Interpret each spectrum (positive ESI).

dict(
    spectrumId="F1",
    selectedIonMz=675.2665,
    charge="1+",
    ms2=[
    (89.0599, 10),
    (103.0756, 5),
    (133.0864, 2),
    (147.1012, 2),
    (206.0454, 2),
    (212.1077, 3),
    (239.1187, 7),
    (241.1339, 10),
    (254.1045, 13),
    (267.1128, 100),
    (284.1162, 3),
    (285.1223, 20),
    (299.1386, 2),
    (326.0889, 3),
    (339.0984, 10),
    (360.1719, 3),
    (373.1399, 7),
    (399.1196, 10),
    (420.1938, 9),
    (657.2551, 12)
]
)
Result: Likely formula C35H38N4O10 ([M+H]+, ion C35H39N4O10+). Estimated probability 0.77. Retention 8.0 min.
Annotated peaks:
- 103.0756 = C5H11O2+
- 239.1187 = C15H15N2O+
- 241.1339 = C15H17N2O+
- 254.1045 = C15H14N2O2+•
- 267.1128 = C16H15N2O2+
- 339.0984 = C18H15N2O5+
- 373.1399 = C19H21N2O6+
- 399.1196 = C20H19N2O7+
- 657.2551 = C35H37N4O9+ (loss of H2O)

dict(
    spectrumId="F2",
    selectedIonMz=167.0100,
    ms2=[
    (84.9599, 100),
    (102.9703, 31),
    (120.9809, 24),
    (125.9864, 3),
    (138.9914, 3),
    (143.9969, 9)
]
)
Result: Probably not a sample metabolite as such: calcium adduct ion, CaC3H8N2O2Na+. Estimated probability 0.86. Retention 8.0 min.

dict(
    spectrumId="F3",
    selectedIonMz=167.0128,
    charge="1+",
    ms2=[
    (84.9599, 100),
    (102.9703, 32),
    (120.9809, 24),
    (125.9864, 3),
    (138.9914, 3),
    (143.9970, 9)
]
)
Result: Likely inorganic or metal-containing ion. Estimated probability 0.80. Retention 8.1 min.

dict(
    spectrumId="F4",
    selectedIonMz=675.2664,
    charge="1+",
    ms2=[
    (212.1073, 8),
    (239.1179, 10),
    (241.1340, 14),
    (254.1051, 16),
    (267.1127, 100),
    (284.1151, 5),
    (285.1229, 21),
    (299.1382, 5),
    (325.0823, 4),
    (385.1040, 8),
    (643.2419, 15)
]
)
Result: Likely formula C35H38N4O10 ([M+H]+, ion C35H39N4O10+). Estimated probability 0.79. Retention 8.1 min.
Annotated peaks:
- 212.1073 = C14H14NO+
- 239.1179 = C15H15N2O+
- 241.1340 = C15H17N2O+
- 254.1051 = C15H14N2O2+•
- 267.1127 = C16H15N2O2+
- 285.1229 = C16H17N2O3+
- 299.1382 = C17H19N2O3+
- 325.0823 = C17H13N2O5+
- 385.1040 = C19H17N2O7+
- 643.2419 = C34H35N4O9+ (loss of CH4O)

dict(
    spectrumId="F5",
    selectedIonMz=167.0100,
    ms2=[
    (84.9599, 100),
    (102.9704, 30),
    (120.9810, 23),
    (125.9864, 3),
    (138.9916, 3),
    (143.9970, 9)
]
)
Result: Probably not a sample metabolite as such: calcium adduct ion, CaC3H8N2O2Na+. Estimated probability 0.86. Retention 8.2 min.

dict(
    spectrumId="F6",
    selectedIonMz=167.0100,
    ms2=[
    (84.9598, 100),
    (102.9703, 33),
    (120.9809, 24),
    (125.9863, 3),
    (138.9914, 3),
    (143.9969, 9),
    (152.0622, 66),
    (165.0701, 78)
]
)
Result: Probably not a sample metabolite as such: calcium adduct ion, CaC3H8N2O2Na+. This scan alone may not settle the call. Estimated probability 0.84. Retention 8.4 min.

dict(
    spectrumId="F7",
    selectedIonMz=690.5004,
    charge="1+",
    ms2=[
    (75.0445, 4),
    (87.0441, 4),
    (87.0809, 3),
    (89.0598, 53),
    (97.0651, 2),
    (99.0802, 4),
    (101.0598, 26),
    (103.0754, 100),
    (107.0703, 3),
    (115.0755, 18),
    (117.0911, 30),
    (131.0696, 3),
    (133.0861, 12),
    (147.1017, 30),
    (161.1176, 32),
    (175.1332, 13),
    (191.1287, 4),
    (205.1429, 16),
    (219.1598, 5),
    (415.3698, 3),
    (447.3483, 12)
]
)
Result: Likely formula C33H68O13 ([M+NH4]+, ion C33H72NO13+). Estimated probability 0.76. Retention 8.4 min.
Annotated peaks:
- 87.0441 = C4H7O2+
- 89.0598 = C4H9O2+
- 101.0598 = C5H9O2+
- 103.0754 = C5H11O2+
- 115.0755 = C6H11O2+
- 117.0911 = C6H13O2+
- 133.0861 = C6H13O3+
- 147.1017 = C7H15O3+
- 161.1176 = C8H17O3+
- 175.1332 = C9H19O3+
- 205.1429 = C10H21O4+
- 219.1598 = C11H23O4+

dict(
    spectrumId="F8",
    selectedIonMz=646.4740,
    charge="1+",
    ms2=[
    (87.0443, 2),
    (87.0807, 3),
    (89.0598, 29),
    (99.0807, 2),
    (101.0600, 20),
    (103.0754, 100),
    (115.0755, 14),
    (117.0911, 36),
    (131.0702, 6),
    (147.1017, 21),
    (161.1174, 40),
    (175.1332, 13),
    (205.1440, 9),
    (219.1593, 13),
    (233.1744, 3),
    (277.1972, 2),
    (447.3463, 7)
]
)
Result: Likely formula C31H64O12 ([M+NH4]+, ion C31H68NO12+). Estimated probability 0.83. Retention 8.4 min.
Annotated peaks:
- 89.0598 = C4H9O2+
- 101.0600 = C5H9O2+
- 103.0754 = C5H11O2+
- 115.0755 = C6H11O2+
- 117.0911 = C6H13O2+
- 131.0702 = C6H11O3+
- 147.1017 = C7H15O3+
- 161.1174 = C8H17O3+
- 175.1332 = C9H19O3+
- 205.1440 = C10H21O4+
- 219.1593 = C11H23O4+

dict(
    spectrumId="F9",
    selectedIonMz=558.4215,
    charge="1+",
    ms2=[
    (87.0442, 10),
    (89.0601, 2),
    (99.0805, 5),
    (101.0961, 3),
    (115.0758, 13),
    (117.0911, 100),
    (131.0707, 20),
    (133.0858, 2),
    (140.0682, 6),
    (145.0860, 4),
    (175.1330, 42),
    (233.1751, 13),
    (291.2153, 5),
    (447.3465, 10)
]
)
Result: [M+NH4]+ of C27H56O10; best candidate, uncertain: PPG (9), CC(O)COC(C)COC(C)COC(C)COC(C)COC(C)COC(C)COC(C)COC(C)CO. Likely class: Organooxygen compounds. Estimated probability 0.66. Retention 8.5 min.
Ranked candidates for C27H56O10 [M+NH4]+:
- 66% PPG (9), CC(O)COC(C)COC(C)COC(C)COC(C)COC(C)COC(C)COC(C)COC(C)CO
- 34% none of these
Annotated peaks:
- 87.0442 = C4H7O2+
- 99.0805 = C6H11O+
- 115.0758 = C6H11O2+
- 117.0911 = C6H13O2+
- 131.0707 = C6H11O3+
- 145.0860 = C7H13O3+
- 175.1330 = C9H19O3+
- 233.1751 = C12H25O4+

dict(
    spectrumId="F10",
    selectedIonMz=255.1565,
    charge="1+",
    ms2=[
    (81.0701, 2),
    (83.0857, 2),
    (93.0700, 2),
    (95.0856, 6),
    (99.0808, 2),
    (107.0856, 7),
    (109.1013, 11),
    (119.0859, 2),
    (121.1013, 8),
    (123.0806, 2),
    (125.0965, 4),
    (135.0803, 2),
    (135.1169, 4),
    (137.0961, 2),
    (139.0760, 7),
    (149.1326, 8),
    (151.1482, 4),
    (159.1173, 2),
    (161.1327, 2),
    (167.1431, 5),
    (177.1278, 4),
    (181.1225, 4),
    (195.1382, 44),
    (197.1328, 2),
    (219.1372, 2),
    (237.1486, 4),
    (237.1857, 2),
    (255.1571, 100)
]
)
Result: Likely formula C12H24O4 ([M+Na]+, ion C12H24NaO4+). Estimated probability 0.74. Retention 8.6 min.
Annotated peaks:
- 81.0701 = C6H9+
- 83.0857 = C6H11+
- 95.0856 = C7H11+
- 99.0808 = C6H11O+
- 107.0856 = C8H11+
- 109.1013 = C8H13+
- 119.0859 = C9H11+
- 121.1013 = C9H13+
- 123.0806 = C8H11O+
- 125.0965 = C8H13O+
- 135.0803 = C9H11O+
- 135.1169 = C10H15+
- 137.0961 = C9H13O+
- 139.0760 = C8H11O2+
- 149.1326 = C11H17+
- 151.1482 = C11H19+
- 159.1173 = C12H15+ (loss of H9NaO4)
- 161.1327 = C12H17+ (loss of H7NaO4)
- 167.1431 = C11H19O+ (loss of CH5NaO3)
- 177.1278 = C12H17O+ (loss of H7NaO3)
- 181.1225 = C11H17O2+ (loss of CH7NaO2)
- 195.1382 = C12H19O2+ (loss of H5NaO2)
- 255.1571 = precursor

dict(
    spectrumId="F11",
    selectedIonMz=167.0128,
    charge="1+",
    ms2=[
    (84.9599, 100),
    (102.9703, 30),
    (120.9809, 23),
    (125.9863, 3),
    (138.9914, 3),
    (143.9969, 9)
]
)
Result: Likely inorganic or metal-containing ion. Estimated probability 0.80. Retention 8.6 min.

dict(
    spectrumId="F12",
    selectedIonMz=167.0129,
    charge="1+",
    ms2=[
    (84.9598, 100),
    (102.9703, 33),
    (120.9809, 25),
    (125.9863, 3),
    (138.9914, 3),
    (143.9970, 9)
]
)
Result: Likely inorganic or metal-containing ion. Estimated probability 0.80. Retention 8.8 min.

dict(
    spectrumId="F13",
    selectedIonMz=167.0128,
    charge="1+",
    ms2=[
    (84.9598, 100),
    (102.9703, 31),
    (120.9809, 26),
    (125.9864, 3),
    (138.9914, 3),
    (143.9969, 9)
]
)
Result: Likely inorganic or metal-containing ion. Estimated probability 0.80. Retention 9.0 min.

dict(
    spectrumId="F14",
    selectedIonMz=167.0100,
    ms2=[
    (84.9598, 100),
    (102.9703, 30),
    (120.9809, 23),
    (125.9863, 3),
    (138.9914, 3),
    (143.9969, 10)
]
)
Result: Probably not a sample metabolite as such: calcium adduct ion, CaC3H8N2O2Na+. Estimated probability 0.86. Retention 9.1 min.

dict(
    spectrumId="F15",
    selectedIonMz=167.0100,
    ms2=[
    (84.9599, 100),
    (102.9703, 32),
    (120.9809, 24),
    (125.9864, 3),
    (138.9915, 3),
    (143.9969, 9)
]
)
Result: Probably not a sample metabolite as such: calcium adduct ion, CaC3H8N2O2Na+. Estimated probability 0.86. Retention 9.2 min.

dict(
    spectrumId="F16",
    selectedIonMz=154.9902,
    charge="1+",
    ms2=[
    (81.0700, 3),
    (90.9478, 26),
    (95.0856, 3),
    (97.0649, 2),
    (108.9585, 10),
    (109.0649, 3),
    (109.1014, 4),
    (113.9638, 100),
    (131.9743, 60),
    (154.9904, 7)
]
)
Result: Probably not a sample metabolite as such: iron adduct ion, FeC4H7N2O+. Estimated probability 0.92. Retention 9.2 min.

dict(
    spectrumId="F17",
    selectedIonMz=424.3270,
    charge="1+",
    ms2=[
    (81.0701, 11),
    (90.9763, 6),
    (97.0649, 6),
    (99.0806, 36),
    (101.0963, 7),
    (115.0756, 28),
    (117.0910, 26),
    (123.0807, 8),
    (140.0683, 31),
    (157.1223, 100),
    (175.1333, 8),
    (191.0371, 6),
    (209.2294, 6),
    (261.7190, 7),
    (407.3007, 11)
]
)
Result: [M+NH4]+ of C21H42O7; best candidate, uncertain: C=CCOCC(C)OCC(C)OCC(C)OCC(C)OCC(C)OCC(C)O. Estimated probability 0.61. Retention 9.3 min.
Ranked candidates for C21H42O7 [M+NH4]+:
- 61% C=CCOCC(C)OCC(C)OCC(C)OCC(C)OCC(C)OCC(C)O
- 39% none of these
Annotated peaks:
- 81.0701 = C6H9+
- 97.0649 = C6H9O+
- 99.0806 = C6H11O+
- 101.0963 = C6H13O+
- 115.0756 = C6H11O2+
- 117.0910 = C6H13O2+
- 123.0807 = C8H11O+
- 157.1223 = C9H17O2+
- 175.1333 = C9H19O3+
- 407.3007 = C21H43O7+ (loss of NH3)

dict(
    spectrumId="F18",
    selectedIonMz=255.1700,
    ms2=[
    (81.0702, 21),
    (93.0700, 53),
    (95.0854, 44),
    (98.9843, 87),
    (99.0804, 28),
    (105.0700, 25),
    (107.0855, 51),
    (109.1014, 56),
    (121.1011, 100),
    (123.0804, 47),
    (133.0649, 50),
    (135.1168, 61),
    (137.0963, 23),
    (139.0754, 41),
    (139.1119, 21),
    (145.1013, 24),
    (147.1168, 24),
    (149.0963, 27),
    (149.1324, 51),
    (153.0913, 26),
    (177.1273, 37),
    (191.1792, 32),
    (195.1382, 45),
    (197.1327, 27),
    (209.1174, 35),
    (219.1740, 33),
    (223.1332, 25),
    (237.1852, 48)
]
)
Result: Small ions: 153.0913 C9H13O2+, 149.1324 C11H17+, 149.0963 C10H13O+, 147.1168 C11H15+, 139.1119 C9H15O+, 137.0963 C9H13O+, 135.1168 C10H15+, 123.0804 C8H11O+, 121.1011 C9H13+, 109.1014 C8H13+, 107.0855 C8H11+, 105.0700 C8H9+, 99.0804 C6H11O+, 95.0854 C7H11+, 93.0700 C7H9+, 81.0702 C6H9+. Formula: undetermined. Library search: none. Retention 9.3 min.

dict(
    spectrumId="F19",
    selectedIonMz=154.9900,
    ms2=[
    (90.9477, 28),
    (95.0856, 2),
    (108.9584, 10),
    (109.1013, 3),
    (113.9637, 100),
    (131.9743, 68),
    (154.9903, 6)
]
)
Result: Probably not a sample metabolite as such: iron adduct ion, FeC4H7N2O+. Estimated probability 0.92. Retention 9.4 min.

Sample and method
Species: Pseudo-nitzschia delicatissima
Acquired on: Q-Exactive
Extract: filtered (DOM)
Material: culture dissolved organic matter
Title: Pseudonitzschia Metabolomes
Keywords: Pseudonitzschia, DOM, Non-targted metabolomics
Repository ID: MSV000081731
